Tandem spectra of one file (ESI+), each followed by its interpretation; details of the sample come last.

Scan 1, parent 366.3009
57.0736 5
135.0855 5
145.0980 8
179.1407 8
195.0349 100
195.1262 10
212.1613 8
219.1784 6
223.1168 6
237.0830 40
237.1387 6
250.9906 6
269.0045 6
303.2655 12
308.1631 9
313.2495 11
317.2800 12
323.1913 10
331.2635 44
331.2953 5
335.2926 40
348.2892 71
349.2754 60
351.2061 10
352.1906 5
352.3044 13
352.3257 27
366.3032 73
The ion is C22H40NO3+. RT = 75 s

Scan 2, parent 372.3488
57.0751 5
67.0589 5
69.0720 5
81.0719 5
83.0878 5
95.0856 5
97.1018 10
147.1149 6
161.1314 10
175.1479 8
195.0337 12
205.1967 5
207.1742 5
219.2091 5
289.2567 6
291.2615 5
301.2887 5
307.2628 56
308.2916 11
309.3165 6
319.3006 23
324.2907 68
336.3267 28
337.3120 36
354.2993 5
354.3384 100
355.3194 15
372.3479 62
The ion is C22H46NO3+. This scan alone may not settle the call. Confidence 0.93. RT = 86 s.
Peaks:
  372.3479 precursor
  355.3194 C22H43O3+ (loss of NH3)
  354.3384 C22H44NO2+ (loss of H2O)
  337.3120 C22H41O2+ (loss of H2O + NH3)
  336.3267 C22H42NO+ (loss of 2 H2O)
  324.2907 C20H38NO2+ (loss of C2H8O)
  319.3006 C22H39O+ (loss of 2 H2O + NH3)
  309.3165 C21H41O+ (loss of CH5NO2)
  301.2887 C22H37+ (loss of H9NO3)
  175.1479 C13H19+
  97.1018 C7H13+
  95.0856 C7H11+

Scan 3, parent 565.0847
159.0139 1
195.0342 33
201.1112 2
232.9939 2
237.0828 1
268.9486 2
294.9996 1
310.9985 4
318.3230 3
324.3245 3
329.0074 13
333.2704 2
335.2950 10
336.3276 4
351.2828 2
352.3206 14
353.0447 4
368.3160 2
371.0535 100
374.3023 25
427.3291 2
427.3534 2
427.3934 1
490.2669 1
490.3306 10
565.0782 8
Candidate ion formulas, none certain: C16H27N2O16P2+ (score 0.17, explains 51%). RT = 142 s

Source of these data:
Species: Rattus norvegicus
Preparation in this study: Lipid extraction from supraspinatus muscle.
Health: rotator cuff tear
Material: supraspinatus muscle
Setting: right shoulder
Time: 30 days after surgery
Dataset: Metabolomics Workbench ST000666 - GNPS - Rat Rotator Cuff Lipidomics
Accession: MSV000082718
